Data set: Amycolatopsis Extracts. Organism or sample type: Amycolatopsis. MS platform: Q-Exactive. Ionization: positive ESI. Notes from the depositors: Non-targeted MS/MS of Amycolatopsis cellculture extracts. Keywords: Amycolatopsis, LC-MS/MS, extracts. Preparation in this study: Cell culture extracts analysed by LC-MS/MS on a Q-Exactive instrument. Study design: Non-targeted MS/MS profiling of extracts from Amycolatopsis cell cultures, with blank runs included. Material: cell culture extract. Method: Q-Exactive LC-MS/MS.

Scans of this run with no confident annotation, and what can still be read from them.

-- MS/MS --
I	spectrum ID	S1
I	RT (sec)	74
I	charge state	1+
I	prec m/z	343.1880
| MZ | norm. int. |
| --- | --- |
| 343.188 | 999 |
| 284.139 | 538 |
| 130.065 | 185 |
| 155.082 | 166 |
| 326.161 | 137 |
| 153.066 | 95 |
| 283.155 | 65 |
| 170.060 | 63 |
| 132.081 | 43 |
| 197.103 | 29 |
[M+H]+ of C17H22N6O2; a weak lead is NC(N)=NCCCC1NC(=O)C(Cc2c[nH]c3ccccc23)NC1=O or something close to it. Class: Indoles and derivatives. Confidence 0.56.
Structure candidates for C17H22N6O2 [M+H]+, most likely first: 56% NC(N)=NCCCC1NC(=O)C(Cc2c[nH]c3ccccc23)NC1=O; 44% none of these
Annotated peaks: 343.188 = C17H23N6O2+ precursor; 326.161 = C17H20N5O2+ (NH3 lost); 284.139 = C16H18N3O2+ (CH5N3 lost); 283.155 = C16H19N4O+ (CH4N2O lost); 197.103 = C8H13N4O2+; 170.060 = C11H8NO+; 155.082 = C7H11N2O2+; 153.066 = C7H9N2O2+; 132.081 = C9H10N+; 130.065 = C9H8N+

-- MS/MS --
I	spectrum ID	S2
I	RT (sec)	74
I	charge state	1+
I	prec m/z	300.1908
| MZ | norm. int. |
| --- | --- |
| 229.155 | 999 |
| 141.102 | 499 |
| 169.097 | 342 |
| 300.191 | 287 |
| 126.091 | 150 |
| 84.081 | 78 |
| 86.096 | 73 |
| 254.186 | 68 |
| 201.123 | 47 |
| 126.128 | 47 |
[M+H]+ of C14H25N3O4; a weak lead is Ala-Pro-Ile, CCC(C)C(NC(=O)C1CCCN1C(=O)C(C)N)C(=O)O or something close to it. Confidence 0.52.
Structure candidates for C14H25N3O4 [M+H]+, most likely first: 39% Ala-Pro-Ile, CCC(C)C(NC(=O)C1CCCN1C(=O)C(C)N)C(=O)O; 18% Ala-Pro-Leu, CC(C)CC(NC(=O)C1CCCN1C(=O)C(C)N)C(=O)O; 43% none of these
Annotated peaks: 300.191 = C14H26N3O4+ precursor; 254.186 = C13H24N3O2+ (CH2O2 lost); 229.155 = C11H21N2O3+ (C3H5NO lost); 201.123 = C9H17N2O3+ (C5H9NO lost); 169.097 = C8H13N2O2+; 141.102 = C7H13N2O+; 126.128 = C8H16N+; 126.091 = C7H12NO+; 86.096 = C5H12N+; 84.081 = C5H10N+

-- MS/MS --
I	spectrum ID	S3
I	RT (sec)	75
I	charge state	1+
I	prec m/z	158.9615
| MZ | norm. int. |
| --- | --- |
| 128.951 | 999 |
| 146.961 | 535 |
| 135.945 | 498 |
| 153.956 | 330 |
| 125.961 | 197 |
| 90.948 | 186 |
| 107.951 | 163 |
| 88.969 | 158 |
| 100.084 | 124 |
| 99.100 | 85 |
Reads as inorganic or metal-containing ion. Confidence 0.80.

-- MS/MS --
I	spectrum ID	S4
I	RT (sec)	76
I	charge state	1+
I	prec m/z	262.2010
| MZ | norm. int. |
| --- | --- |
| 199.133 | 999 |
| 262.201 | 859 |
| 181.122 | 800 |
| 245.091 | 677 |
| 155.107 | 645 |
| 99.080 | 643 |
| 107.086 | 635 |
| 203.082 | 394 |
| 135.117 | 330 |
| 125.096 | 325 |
C13H28NO4+; most likely C13H24O4 as [M+NH4]+. No structure assigned. Confidence 0.77.
Annotated peaks: 262.201 = C13H28NO4+ precursor; 199.133 = C11H19O3+ (C2H9NO lost); 181.122 = C11H17O2+ (C2H11NO2 lost); 135.117 = C10H15+; 125.096 = C8H13O+; 107.086 = C8H11+; 99.080 = C6H11O+

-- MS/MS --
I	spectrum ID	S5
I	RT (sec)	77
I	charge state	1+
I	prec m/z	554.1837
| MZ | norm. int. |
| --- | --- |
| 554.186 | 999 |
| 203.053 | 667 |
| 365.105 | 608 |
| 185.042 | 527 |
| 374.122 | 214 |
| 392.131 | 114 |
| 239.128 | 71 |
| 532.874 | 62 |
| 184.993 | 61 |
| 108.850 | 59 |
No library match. No confident formula. Precursor loses C6H10O5 to 392.131, C6H12O6 to 374.122.

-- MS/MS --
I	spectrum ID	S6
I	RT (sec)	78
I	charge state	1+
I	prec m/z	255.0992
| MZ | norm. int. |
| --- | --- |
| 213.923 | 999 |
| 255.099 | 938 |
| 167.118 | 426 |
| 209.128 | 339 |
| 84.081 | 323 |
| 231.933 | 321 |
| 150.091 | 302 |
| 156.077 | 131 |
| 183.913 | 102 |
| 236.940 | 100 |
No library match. No confident formula. Small ions: 167.118 C9H15N2O+, 150.091 C9H12NO+, 84.081 C5H10N+. Commonly read as 84.081 (lysine or pipecolate immonium), though other structures fit.

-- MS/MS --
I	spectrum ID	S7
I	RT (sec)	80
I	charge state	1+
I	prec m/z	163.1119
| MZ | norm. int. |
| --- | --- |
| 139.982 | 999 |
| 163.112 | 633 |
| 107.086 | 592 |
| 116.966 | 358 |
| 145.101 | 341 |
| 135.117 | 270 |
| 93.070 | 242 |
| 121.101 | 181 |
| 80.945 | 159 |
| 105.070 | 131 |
Ion formula probably C11H15O+. Confidence 0.84.
Annotated peaks: 163.112 = C11H15O+ precursor; 145.101 = C11H13+ (H2O lost); 135.117 = C10H15+ (CO lost); 121.101 = C9H13+ (C2H2O lost); 107.086 = C8H11+ (C3H4O lost); 105.070 = C8H9+ (C3H6O lost); 93.070 = C7H9+ (C4H6O lost)

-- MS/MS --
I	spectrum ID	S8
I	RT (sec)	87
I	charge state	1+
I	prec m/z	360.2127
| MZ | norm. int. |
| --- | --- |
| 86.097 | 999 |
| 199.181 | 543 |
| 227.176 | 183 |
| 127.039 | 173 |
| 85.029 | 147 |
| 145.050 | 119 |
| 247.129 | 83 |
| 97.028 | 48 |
C16H30N3O6+; most likely C16H29N3O6 as [M+H]+. No structure assigned. Confidence 0.96.
Structure candidates for C16H29N3O6 [M+H]+, most likely first: 11% Ile-Ile-Asp, CCC(C)C(N)C(=O)NC(C(=O)NC(CC(=O)O)C(=O)O)C(C)CC; 9% Ile-Leu-Asp, CCC(C)C(N)C(=O)NC(CC(C)C)C(=O)NC(CC(=O)O)C(=O)O; 8% Leu-Ile-Asp, CCC(C)C(NC(=O)C(N)CC(C)C)C(=O)NC(CC(=O)O)C(=O)O; 6% Leu-Leu-Asp, CC(C)CC(N)C(=O)NC(CC(C)C)C(=O)NC(CC(=O)O)C(=O)O; 66% none of these
Annotated peaks: 247.129 = C10H19N2O5+; 227.176 = C12H23N2O2+; 199.181 = C11H23N2O+; 145.050 = C6H9O4+; 127.039 = C6H7O3+; 97.028 = C5H5O2+; 86.097 = C5H12N+; 85.029 = C4H5O2+

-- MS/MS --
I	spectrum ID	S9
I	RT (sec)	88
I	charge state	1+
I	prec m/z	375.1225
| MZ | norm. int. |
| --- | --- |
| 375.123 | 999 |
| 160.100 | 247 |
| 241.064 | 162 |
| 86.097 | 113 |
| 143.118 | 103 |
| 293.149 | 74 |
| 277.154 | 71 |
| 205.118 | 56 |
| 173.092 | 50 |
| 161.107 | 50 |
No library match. Candidate ion formulas, none certain: C15H23N2O7S+ 0.55. If right, neutral C15H22N2O7S, [M+H]+. Assuming C15H23N2O7S+: main product ions: 293.149 C15H21N2O4+, 277.154 C15H21N2O3+, 241.064 C10H13N2O3S+, 205.118 C8H17N2O4+, 173.092 C7H13N2O3+, 161.107 C10H13N2+, 143.118 C7H15N2O+, 86.097 C5H12N+.

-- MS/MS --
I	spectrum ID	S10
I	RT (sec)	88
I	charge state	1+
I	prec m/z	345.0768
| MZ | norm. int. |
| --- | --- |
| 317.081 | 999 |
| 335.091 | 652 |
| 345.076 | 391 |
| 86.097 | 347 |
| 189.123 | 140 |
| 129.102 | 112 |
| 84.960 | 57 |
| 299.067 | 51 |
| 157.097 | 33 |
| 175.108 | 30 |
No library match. No confident formula. Small ions: 129.102 C6H13N2O+, 86.097 C5H12N+. Commonly read as 86.097 (leucine or isoleucine immonium), though other structures fit.

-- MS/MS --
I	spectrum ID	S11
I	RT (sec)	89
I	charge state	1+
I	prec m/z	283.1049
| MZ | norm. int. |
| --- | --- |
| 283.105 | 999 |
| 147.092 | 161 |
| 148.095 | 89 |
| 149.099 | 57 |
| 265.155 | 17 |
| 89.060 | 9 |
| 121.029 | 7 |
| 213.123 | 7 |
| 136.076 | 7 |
[M+Na]+ of C14H16N2O3; a weak lead is cyclo(tyrosyl-prolyl), O=C1NC(Cc2ccc(O)cc2)C(=O)N2CCCC12 or something close to it.

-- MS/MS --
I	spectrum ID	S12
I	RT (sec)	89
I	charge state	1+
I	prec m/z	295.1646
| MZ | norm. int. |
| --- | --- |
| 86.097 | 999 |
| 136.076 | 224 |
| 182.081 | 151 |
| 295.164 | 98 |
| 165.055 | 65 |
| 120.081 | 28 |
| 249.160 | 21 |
[M+H]+ of C15H22N2O4; a weak lead is H-Leu-Tyr-OH, CC(C)CC(N)C(=O)NC(Cc1ccc(O)cc1)C(=O)O or something close to it. Class: Carboxylic acids and derivatives. Confidence 0.65.
Structure candidates for C15H22N2O4 [M+H]+, most likely first: 65% H-Leu-Tyr-OH, CC(C)CC(N)C(=O)NC(Cc1ccc(O)cc1)C(=O)O; 11% Ile-Tyr, CCC(C)C(N)C(=O)NC(Cc1ccc(O)cc1)C(=O)O; 24% none of these
Annotated peaks: 295.164 = C15H23N2O4+ precursor; 182.081 = C9H12NO3+; 165.055 = C9H9O3+; 136.076 = C8H10NO+; 86.097 = C5H12N+

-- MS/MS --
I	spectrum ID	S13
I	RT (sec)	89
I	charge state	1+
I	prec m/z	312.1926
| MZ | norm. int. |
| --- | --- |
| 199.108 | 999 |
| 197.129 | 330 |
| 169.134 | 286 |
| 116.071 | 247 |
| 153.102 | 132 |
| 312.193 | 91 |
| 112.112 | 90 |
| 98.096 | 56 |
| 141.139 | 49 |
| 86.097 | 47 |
C15H26N3O4+; most likely C15H25N3O4 as [M+H]+. No structure assigned. Class: Carboxylic acids and derivatives. Confidence 0.87.
Structure candidates for C15H25N3O4 [M+H]+, most likely first: 14% CC(C)CC1NC(C)N(CC(=O)N2CCCC2C(=O)O)C1=O (in silico); 3% CC=C(NC(=O)C(N)CC(C)C)C(=O)N1CCCC1C(=O)O (in silico); 83% none of these
Annotated peaks: 312.193 = C15H26N3O4+ precursor; 199.108 = C9H15N2O3+; 197.129 = C10H17N2O2+; 169.134 = C9H17N2O+; 153.102 = C8H13N2O+; 141.139 = C8H17N2+; 116.071 = C5H10NO2+; 112.112 = C7H14N+; 98.096 = C6H12N+; 86.097 = C5H12N+

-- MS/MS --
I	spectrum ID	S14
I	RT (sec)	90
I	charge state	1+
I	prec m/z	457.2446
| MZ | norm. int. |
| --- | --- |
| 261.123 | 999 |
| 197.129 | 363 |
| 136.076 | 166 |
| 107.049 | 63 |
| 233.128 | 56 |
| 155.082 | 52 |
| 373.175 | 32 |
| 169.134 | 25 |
[M+H]+ of C24H32N4O5; a weak lead is Mabetailiamide, CC(C)C1NC(=O)C2CCCN2C(=O)C(Cc2ccc(O)cc2)NC(=O)C2CCCN2C1=O or something close to it. Class: Carboxylic acids and derivatives. Confidence 0.59.
Structure candidates for C24H32N4O5 [M+H]+, most likely first: 59% Mabetailiamide, CC(C)C1NC(=O)C2CCCN2C(=O)C(Cc2ccc(O)cc2)NC(=O)C2CCCN2C1=O; 41% none of these
Annotated peaks: 261.123 = C14H17N2O3+; 233.128 = C13H17N2O2+; 197.129 = C10H17N2O2+; 155.082 = C7H11N2O2+; 136.076 = C8H10NO+; 107.049 = C7H7O+

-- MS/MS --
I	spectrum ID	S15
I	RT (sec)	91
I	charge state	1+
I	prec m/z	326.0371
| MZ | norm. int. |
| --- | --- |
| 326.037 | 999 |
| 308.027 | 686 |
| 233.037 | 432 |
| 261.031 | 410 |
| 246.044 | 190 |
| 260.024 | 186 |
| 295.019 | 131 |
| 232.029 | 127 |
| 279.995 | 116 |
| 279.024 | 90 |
Likely Urothion, CSc1c(C(O)CO)sc2nc3nc(N)[nH]c(=O)c3nc12 (C11H11N5O3S2, [M+H]+). Class: Pteridines and derivatives. Confidence 0.77.
Structure candidates for C11H11N5O3S2 [M+H]+, most likely first: 77% Urothion, CSc1c(C(O)CO)sc2nc3nc(N)[nH]c(=O)c3nc12; 23% none of these
Annotated peaks: 326.037 = C11H12N5O3S2+ precursor; 308.027 = C11H10N5O2S2+ (H2O lost); 295.019 = C10H9N5O2S2+•; 279.995 = C9H6N5O2S2+ (C2H6O lost); 279.024 = C10H9N5OS2+•; 261.031 = C10H7N5O2S+•; 260.024 = C10H6N5O2S+ (CH6OS lost); 246.044 = C10H8N5OS+ (CH4O2S lost); 233.037 = C9H7N5OS+•; 232.029 = C9H6N5OS+ (C2H6O2S lost)

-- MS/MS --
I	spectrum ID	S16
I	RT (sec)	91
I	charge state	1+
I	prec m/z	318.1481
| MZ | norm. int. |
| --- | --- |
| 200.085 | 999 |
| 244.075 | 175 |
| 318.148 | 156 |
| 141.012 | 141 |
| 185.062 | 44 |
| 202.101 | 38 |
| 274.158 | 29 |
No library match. Candidate ion formulas, none certain: C13H24N3O4S+ 0.67. If right, neutral C13H23N3O4S, [M+H]+. Assuming C13H24N3O4S+: peaks explained: 244.075 C9H14N3O3S+, 200.085 C8H14N3OS+, 141.012 C5H5N2OS+.

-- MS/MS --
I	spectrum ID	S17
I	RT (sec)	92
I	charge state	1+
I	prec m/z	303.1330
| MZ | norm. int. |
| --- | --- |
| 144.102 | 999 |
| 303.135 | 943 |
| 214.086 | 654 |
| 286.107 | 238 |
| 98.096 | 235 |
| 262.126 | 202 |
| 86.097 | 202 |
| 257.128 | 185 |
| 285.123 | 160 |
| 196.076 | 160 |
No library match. Candidate ion formulas, none certain: C16H19N2O4+ 0.89. If right, neutral C16H18N2O4, [M+H]+. Assuming C16H19N2O4+: fragment formulas: 286.107 C16H16NO4+, 285.123 C16H17N2O3+, 257.128 C15H17N2O2+, 214.086 C13H12NO2+, 196.076 C13H10NO+, 144.102 C7H14NO2+, 98.096 C6H12N+, 86.097 C5H12N+. Precursor loses NH3 to 286.107, H2O to 285.123, CH2O2 to 257.128.

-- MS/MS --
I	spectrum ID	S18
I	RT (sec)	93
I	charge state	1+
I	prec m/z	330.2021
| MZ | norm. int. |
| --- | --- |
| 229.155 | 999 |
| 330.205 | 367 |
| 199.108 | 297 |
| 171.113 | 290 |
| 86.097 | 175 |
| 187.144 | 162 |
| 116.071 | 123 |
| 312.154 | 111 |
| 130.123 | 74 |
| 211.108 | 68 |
[M+H]+ of C15H27N3O5; a weak lead is Thr-Pro-Ile, CCC(C)C(NC(=O)C1CCCN1C(=O)C(N)C(C)O)C(=O)O or something close to it. Confidence 0.52.
Structure candidates for C15H27N3O5 [M+H]+, most likely first: 42% Thr-Pro-Ile, CCC(C)C(NC(=O)C1CCCN1C(=O)C(N)C(C)O)C(=O)O; 17% Thr-Pro-Leu, CC(C)CC(NC(=O)C1CCCN1C(=O)C(N)C(C)O)C(=O)O; 41% none of these
Annotated peaks: 330.205 = C15H28N3O5+ precursor; 229.155 = C11H21N2O3+; 211.108 = C10H15N2O3+; 199.108 = C9H15N2O3+; 187.144 = C9H19N2O2+; 171.113 = C8H15N2O2+; 130.123 = C7H16NO+; 116.071 = C5H10NO2+; 86.097 = C5H12N+

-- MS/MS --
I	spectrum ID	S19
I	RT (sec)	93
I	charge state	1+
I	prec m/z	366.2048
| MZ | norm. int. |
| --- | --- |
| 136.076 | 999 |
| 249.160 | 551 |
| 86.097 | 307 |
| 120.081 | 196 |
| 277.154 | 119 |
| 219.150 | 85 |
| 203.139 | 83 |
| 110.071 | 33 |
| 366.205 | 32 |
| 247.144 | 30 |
[M+H]+ of C18H27N3O5; a weak lead is Tyr-Leu-Ala, CC(C)CC(NC(=O)C(N)Cc1ccc(O)cc1)C(=O)NC(C)C(=O)O or something close to it. Confidence 0.52.
Structure candidates for C18H27N3O5 [M+H]+, most likely first: 8% Tyr-Leu-Ala, CC(C)CC(NC(=O)C(N)Cc1ccc(O)cc1)C(=O)NC(C)C(=O)O; 3% Tyr-Ile-Ala, CCC(C)C(NC(=O)C(N)Cc1ccc(O)cc1)C(=O)NC(C)C(=O)O; 89% none of these
Annotated peaks: 366.205 = C18H28N3O5+ precursor; 277.154 = C15H21N2O3+ (C3H7NO2 lost); 249.160 = C14H21N2O2+; 219.150 = C13H19N2O+; 203.139 = C9H19N2O3+; 136.076 = C8H10NO+; 120.081 = C8H10N+; 86.097 = C5H12N+

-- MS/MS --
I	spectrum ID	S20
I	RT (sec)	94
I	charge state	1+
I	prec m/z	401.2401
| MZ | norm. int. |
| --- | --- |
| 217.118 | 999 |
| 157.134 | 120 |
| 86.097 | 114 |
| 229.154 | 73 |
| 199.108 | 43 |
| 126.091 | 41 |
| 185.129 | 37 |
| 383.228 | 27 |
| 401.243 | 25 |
C18H33N4O6+; most likely C18H32N4O6 as [M+H]+. No structure assigned. Class: Polypeptides. Confidence 0.83.
Structure candidates for C18H32N4O6 [M+H]+, most likely first: 9% CCC(C)C(NC(=O)C(C)N)C(=O)N1CCCC1C(=O)NC(C(=O)O)C(C)O (in silico); 8% CC(C)CC(NC(=O)C(C)N)C(=O)N1CCCC1C(=O)NC(C(=O)O)C(C)O (in silico); 3% Ala-Leu-Thr-Pro, CC(C)CC(NC(=O)C(C)N)C(=O)NC(C(=O)N1CCCC1C(=O)O)C(C)O; 80% none of these
Annotated peaks: 401.243 = C18H33N4O6+ precursor; 229.154 = C11H21N2O3+; 217.118 = C9H17N2O4+; 199.108 = C9H15N2O3+; 157.134 = C8H17N2O+; 126.091 = C7H12NO+; 86.097 = C5H12N+

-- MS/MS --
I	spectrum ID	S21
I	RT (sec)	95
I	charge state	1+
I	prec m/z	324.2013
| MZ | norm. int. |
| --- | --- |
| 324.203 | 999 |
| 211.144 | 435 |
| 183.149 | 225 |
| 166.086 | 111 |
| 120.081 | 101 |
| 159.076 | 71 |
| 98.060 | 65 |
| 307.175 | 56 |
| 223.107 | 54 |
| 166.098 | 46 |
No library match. No confident formula. Precursor loses NH3 to 307.175. Small ions: 159.076 C6H11N2O3+, 120.081 C8H10N+. Commonly read as 120.081 (phenylalanine immonium), though other structures fit.

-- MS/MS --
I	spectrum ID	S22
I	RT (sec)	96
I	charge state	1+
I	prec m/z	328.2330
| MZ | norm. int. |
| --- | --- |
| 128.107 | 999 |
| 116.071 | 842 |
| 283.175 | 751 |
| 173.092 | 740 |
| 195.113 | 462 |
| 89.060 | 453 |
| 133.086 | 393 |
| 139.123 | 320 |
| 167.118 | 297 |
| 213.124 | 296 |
Ion formula probably C14H34NO7+. Class: Organooxygen compounds. A better scan would help confirm this. Confidence 0.88.
Annotated peaks: 283.175 = C12H27O7+ (C2H7N lost); 133.086 = C6H13O3+; 89.060 = C4H9O2+

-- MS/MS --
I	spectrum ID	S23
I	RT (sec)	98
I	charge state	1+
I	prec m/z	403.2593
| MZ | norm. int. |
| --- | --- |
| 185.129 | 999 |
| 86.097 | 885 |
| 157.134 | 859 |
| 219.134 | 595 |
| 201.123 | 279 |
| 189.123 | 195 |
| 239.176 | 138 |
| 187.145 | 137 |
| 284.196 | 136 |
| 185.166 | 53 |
Ion formula probably C23H35N2O4+. Another ion of the same compound would help confirm this. Confidence 0.68.
Annotated peaks: 239.176 = C13H23N2O2+; 219.134 = C9H19N2O4+; 201.123 = C9H17N2O3+; 189.123 = C8H17N2O3+; 187.145 = C9H19N2O2+; 185.166 = C10H21N2O+; 185.129 = C9H17N2O2+; 157.134 = C8H17N2O+; 86.097 = C5H12N+

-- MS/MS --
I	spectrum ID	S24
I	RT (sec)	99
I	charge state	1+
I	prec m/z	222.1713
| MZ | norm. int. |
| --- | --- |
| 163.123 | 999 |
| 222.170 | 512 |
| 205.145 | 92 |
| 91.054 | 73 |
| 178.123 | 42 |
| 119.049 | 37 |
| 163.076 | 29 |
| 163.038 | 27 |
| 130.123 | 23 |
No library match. Candidate ion formulas, none certain: C11H20N5+ 0.86. If right, neutral C11H19N5, [M+H]+. Assuming C11H20N5+: fragments: 205.145 C11H17N4+, 163.123 C10H15N2+, 91.054 C7H7+.

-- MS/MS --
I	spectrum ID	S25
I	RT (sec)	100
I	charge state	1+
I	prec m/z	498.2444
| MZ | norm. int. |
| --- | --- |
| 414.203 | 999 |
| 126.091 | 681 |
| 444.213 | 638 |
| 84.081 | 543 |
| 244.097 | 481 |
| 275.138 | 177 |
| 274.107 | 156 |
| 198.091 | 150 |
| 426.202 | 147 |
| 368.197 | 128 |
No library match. Candidate ion formulas, none certain: C23H36N3O9+ 0.68. If right, neutral C23H35N3O9, [M+H]+. Assuming C23H36N3O9+: fragments: 444.213 C23H30N3O6+, 426.202 C23H28N3O5+, 414.203 C22H28N3O5+, 368.197 C21H26N3O3+, 275.138 C15H19N2O3+, 274.107 C15H16NO4+, 244.097 C14H14NO3+, 198.091 C13H12NO+, 126.091 C7H12NO+, 84.081 C5H10N+. Precursor loses 3 H2O to 444.213.

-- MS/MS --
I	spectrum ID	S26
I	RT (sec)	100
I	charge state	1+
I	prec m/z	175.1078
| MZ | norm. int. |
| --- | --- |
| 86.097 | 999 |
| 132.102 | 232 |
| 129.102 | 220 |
[M+H]+ of C7H14N2O3; a weak lead is 2-(carbamoylamino)-3-methylpentanoic acid, CCC(C)C(NC(N)=O)C(=O)O or something close to it. Class: Carboxylic acids and derivatives. Confidence 0.51.
Structure candidates for C7H14N2O3 [M+H]+, most likely first: 40% 2-(carbamoylamino)-3-methylpentanoic acid, CCC(C)C(NC(N)=O)C(=O)O; 4% CC(C)CC(NC(N)=O)C(=O)O; 56% none of these
Annotated peaks: 132.102 = C6H14NO2+ (HNCO lost); 129.102 = C6H13N2O+ (CH2O2 lost); 86.097 = C5H12N+ (C2H3NO3 lost)

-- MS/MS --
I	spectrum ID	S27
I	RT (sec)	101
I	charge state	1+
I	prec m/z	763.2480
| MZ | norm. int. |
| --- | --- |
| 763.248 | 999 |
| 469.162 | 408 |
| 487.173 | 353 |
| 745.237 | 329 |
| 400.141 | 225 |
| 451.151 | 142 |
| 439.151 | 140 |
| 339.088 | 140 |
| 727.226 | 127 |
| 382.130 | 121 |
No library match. No confident formula. Precursor loses H2O to 745.237, 2 H2O to 727.226.

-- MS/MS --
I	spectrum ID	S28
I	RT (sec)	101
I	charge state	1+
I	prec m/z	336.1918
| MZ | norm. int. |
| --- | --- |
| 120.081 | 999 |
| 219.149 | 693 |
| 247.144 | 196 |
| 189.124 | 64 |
[M+H]+ of C17H25N3O4; a weak lead is Phe-Val-Ala, CC(NC(=O)C(NC(=O)C(N)Cc1ccccc1)C(C)C)C(=O)O or something close to it. Confidence 0.51.
Structure candidates for C17H25N3O4 [M+H]+, most likely first: 38% Phe-Val-Ala, CC(NC(=O)C(NC(=O)C(N)Cc1ccccc1)C(C)C)C(=O)O; 62% none of these
Annotated peaks: 247.144 = C14H19N2O2+ (C3H7NO2 lost); 219.149 = C13H19N2O+; 189.124 = C8H17N2O3+; 120.081 = C8H10N+

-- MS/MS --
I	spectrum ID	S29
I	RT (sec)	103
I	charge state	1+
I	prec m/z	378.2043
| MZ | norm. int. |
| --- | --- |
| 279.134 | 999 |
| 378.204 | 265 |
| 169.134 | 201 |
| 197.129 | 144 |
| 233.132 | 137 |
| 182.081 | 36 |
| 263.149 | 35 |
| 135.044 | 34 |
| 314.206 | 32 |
[M+H]+ of C19H27N3O5; a weak lead is Val-Pro-Tyr, CC(C)C(N)C(=O)N1CCCC1C(=O)NC(Cc1ccc(O)cc1)C(=O)O or something close to it. Class: Carboxylic acids and derivatives. Confidence 0.62.
Structure candidates for C19H27N3O5 [M+H]+, most likely first: 62% Val-Pro-Tyr, CC(C)C(N)C(=O)N1CCCC1C(=O)NC(Cc1ccc(O)cc1)C(=O)O; 38% none of these
Annotated peaks: 378.204 = C19H28N3O5+ precursor; 279.134 = C14H19N2O4+ (C5H9NO lost); 233.132 = C18H17+; 197.129 = C10H17N2O2+; 169.134 = C9H17N2O+

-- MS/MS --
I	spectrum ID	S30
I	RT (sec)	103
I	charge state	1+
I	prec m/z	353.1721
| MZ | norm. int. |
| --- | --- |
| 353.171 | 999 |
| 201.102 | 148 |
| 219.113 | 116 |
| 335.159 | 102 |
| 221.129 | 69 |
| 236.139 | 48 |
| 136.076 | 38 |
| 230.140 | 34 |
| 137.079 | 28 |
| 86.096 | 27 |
Ion formula probably C17H25N2O6+. A better scan would help confirm this. Confidence 0.74.
Annotated peaks: 353.171 = C17H25N2O6+ precursor; 335.159 = C17H23N2O5+ (H2O lost); 221.129 = C12H17N2O2+; 219.113 = C12H15N2O2+; 201.102 = C12H13N2O+; 136.076 = C8H10NO+; 86.096 = C5H12N+

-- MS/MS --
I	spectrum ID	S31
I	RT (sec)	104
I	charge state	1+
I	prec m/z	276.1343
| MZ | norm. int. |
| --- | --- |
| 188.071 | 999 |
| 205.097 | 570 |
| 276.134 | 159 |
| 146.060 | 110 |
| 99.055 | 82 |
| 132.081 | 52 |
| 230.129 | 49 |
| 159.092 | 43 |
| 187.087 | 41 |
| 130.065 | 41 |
Likely Alanyl-tryptophan, CC(N)C(=O)NC(Cc1c[nH]c2ccccc12)C(=O)O or a close isomer (C14H17N3O3, [M+H]+). Class: Carboxylic acids and derivatives. Confidence 0.74.
Structure candidates for C14H17N3O3 [M+H]+, most likely first: 74% Alanyl-tryptophan, CC(N)C(=O)NC(Cc1c[nH]c2ccccc12)C(=O)O; 26% none of these
Annotated peaks: 276.134 = C14H18N3O3+ precursor; 230.129 = C13H16N3O+ (CH2O2 lost); 205.097 = C11H13N2O2+ (C3H5NO lost); 188.071 = C11H10NO2+ (C3H8N2O lost); 187.087 = C11H11N2O+ (C3H7NO2 lost); 159.092 = C10H11N2+; 146.060 = C9H8NO+; 132.081 = C9H10N+; 130.065 = C9H8N+; 99.055 = C4H7N2O+

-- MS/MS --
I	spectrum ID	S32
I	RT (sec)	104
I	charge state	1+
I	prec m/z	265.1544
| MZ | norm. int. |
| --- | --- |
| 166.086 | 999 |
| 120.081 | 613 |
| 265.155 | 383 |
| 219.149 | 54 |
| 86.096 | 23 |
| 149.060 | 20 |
[M+H]+ of C14H20N2O3; a weak lead is 2-(5-aminopentanoylamino)-3-phenylpropanoic acid, NCCCCC(=O)NC(Cc1ccccc1)C(=O)O or something close to it. Class: Carboxylic acids and derivatives. Confidence 0.51.
Structure candidates for C14H20N2O3 [M+H]+, most likely first: 24% 2-(5-aminopentanoylamino)-3-phenylpropanoic acid, NCCCCC(=O)NC(Cc1ccccc1)C(=O)O; 11% 2-(4-aminopentanoylamino)-3-phenylpropanoic acid, CC(N)CCC(=O)NC(Cc1ccccc1)C(=O)O; 4% 2-[(4-amino-2-methylbutanoyl)amino]-3-phenylpropanoic acid, CC(CCN)C(=O)NC(Cc1ccccc1)C(=O)O; 61% none of these
Annotated peaks: 265.155 = C14H21N2O3+ precursor; 219.149 = C13H19N2O+ (CH2O2 lost); 166.086 = C9H12NO2+ (C5H9NO lost); 120.081 = C8H10N+

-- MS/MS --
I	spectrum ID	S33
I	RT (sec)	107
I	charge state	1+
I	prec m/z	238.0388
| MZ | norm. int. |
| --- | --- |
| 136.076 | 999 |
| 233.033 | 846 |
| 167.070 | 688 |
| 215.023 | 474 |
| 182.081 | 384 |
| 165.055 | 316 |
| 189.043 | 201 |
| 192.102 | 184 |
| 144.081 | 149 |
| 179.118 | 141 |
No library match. No confident formula.

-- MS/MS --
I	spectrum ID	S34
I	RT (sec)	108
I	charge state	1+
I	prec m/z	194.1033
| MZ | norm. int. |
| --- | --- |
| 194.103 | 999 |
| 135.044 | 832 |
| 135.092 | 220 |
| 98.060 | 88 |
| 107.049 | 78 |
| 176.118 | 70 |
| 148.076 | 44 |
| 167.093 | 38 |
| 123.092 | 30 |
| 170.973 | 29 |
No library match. No confident formula. Small ions: 135.092 C8H11N2+.
